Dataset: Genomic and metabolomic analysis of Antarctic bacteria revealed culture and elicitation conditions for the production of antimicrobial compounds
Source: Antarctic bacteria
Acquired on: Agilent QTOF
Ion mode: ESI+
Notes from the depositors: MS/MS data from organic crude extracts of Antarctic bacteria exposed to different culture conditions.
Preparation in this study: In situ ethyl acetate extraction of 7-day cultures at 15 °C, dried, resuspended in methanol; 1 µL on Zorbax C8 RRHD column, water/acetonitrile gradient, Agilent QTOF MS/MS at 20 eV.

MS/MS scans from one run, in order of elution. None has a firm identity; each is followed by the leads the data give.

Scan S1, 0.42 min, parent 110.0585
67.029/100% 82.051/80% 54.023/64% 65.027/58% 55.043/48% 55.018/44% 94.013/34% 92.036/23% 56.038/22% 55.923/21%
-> The ion is C6H8NO+. A better scan would help confirm this.

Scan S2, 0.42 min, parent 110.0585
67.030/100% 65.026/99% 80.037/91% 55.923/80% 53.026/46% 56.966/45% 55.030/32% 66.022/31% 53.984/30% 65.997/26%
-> The ion is C6H8NO+. A better scan would help confirm this. Some main peaks are unassigned, so the spectrum may be mixed.

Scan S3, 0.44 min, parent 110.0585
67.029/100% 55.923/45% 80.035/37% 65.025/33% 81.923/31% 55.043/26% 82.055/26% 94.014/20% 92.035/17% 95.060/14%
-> The ion is C6H8NO+. A better scan would help confirm this.

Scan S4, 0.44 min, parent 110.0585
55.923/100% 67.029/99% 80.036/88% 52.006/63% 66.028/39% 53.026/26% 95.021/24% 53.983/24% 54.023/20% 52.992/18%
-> The ion is C6H8NO+. A better scan would help confirm this. Some main peaks are unassigned, so the spectrum may be mixed.

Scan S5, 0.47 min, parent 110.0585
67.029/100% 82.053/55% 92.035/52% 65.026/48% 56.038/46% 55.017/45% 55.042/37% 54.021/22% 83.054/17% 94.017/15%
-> The ion is C6H8NO+. A better scan would help confirm this.

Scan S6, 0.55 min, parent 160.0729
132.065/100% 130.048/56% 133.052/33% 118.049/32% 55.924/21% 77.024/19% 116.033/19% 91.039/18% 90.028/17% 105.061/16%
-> Ion formula probably C8H11NNaO+. This ion alone may not settle the call. Some main peaks are unassigned, so the spectrum may be mixed.

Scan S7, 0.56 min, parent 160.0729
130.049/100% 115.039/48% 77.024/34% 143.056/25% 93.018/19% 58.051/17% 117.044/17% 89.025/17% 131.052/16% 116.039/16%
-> Ion formula probably C8H11NNaO+. This ion alone may not settle the call. Some main peaks are unassigned, so the spectrum may be mixed.

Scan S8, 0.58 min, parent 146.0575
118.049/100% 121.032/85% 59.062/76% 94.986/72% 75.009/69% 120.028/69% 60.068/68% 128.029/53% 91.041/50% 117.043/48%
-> Ion formula probably C7H9NNaO+. This ion alone may not settle the call.

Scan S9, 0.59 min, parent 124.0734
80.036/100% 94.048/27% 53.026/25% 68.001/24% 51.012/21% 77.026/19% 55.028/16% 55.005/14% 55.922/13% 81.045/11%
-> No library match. No formula scored well. Small ions: 81.045 C4H5N2+, 55.028 C2H3N2+.

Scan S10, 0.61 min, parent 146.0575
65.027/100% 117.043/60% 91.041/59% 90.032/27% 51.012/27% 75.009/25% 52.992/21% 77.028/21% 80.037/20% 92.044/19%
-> Ion formula probably C7H9NNaO+. This ion alone may not settle the call.

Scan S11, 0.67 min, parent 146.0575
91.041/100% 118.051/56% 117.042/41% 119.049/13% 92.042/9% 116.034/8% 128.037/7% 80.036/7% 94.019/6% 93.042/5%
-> Ion formula probably C7H9NNaO+. This ion alone may not settle the call.

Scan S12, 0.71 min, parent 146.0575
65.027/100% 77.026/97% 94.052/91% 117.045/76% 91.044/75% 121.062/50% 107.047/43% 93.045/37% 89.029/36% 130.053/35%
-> Ion formula probably C7H9NNaO+. A better scan would help confirm this. Some main peaks are unassigned, so the spectrum may be mixed.

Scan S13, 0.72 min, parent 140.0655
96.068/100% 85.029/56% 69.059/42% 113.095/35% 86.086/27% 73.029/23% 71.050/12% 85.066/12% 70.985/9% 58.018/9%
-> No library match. No formula scored well.

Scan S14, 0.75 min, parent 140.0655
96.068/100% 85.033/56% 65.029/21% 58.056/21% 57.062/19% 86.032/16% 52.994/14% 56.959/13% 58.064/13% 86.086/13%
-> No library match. No formula scored well.

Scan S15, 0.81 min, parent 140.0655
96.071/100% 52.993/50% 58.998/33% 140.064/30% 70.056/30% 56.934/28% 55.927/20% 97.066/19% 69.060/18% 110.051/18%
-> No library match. No formula scored well.

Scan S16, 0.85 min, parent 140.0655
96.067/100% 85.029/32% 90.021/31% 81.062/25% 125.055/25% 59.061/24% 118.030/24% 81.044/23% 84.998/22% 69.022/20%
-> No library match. No formula scored well.

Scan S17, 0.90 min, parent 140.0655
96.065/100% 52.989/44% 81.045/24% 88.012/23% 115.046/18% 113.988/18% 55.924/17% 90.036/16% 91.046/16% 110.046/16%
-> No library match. No formula scored well.

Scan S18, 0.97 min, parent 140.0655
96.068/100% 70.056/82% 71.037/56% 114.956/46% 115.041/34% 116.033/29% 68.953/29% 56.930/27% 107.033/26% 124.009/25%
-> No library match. No formula scored well.

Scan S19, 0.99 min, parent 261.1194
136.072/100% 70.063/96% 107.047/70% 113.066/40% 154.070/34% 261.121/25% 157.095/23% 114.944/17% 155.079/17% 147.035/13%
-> The ion is C14H17N2O3+. A better scan would help confirm this. Some main peaks are unassigned, so the spectrum may be mixed.

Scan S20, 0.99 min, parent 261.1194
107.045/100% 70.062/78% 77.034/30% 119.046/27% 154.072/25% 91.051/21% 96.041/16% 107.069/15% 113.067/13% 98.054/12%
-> [M+H]+ of C14H16N2O3; probably cyclo(tyrosyl-prolyl), O=C1NC(Cc2ccc(O)cc2)C(=O)N2CCCC12 or a near isomer. Class: Carboxylic acids and derivatives. Confidence 0.80.
Ranked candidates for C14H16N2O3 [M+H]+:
  0.80 cyclo(tyrosyl-prolyl), O=C1NC(Cc2ccc(O)cc2)C(=O)N2CCCC12
  0.05 O=C1NC2CCCN(C2=O)C1Cc1ccc(O)cc1
  0.15 other
Peak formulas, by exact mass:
  91.051 C2H7N2O2+
  107.045 C2H7N2O3+
  107.069 C4H11O3+
  119.046 C3H7N2O3+

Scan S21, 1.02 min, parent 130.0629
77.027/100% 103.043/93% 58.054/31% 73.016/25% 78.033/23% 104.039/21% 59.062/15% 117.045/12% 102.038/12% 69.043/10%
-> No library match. No formula scored well. Small ions: 59.062 C2H7N2+.

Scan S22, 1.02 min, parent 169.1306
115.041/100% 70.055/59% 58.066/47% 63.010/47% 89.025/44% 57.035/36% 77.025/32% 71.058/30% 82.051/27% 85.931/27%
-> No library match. No formula scored well. Small ions: 58.066 C3H8N+.

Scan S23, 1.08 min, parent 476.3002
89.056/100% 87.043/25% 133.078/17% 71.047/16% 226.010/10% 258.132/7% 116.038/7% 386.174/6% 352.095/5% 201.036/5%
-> Ion formula probably C20H46NO11+. A better scan would help confirm this. Some main peaks are unassigned, so the spectrum may be mixed.

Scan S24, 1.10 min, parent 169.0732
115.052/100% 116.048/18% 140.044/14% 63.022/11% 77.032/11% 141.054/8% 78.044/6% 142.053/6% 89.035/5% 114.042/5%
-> Ion formula probably C9H10N2Na+. Confidence 0.69.
Peak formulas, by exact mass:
  63.022 C5H3+

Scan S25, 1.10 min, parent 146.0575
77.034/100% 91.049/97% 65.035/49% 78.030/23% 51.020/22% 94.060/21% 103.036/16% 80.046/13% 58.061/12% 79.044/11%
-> Likely formula C7H9NO ([M+Na]+, ion C7H9NNaO+). A better scan would help confirm this. Confidence 0.75.
Ranked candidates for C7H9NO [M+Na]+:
  0.07 2-Acetyl-1-methylpyrrole, CC(=O)c1cccn1C
  0.04 o-Anisidine, COc1ccccc1N
  0.03 4-Ethyl-1H-pyrrole-2-carbaldehyde, CCc1c[nH]c(C=O)c1
  0.86 other
Peak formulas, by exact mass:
  78.030 C3H5NNa+
  80.046 C3H7NNa+

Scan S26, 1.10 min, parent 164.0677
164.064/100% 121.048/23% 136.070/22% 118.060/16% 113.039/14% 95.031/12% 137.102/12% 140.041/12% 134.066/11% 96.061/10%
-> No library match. No formula scored well.

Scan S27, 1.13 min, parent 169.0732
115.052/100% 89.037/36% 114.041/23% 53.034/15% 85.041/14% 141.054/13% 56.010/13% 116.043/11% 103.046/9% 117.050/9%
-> Likely formula C9H10N2 ([M+Na]+, ion C9H10N2Na+). This ion alone may not settle the call. Confidence 0.74.

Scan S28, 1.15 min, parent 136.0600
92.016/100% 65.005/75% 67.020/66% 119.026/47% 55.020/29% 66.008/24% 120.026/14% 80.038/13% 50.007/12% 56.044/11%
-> The ion is C5H6N5+. A better scan would help confirm this. Some main peaks are unassigned, so the spectrum may be mixed.

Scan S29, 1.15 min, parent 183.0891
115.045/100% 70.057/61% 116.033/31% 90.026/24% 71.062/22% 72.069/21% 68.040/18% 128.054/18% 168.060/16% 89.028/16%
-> The ion is C12H11N2+. A better scan would help confirm this. Some main peaks are unassigned, so the spectrum may be mixed.

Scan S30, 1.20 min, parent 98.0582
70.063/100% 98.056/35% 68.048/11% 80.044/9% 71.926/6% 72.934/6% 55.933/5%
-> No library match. No formula scored well. Losses from the precursor: CO to 70.063, CH2O to 68.048. Small ions: 70.063 C4H8N+.
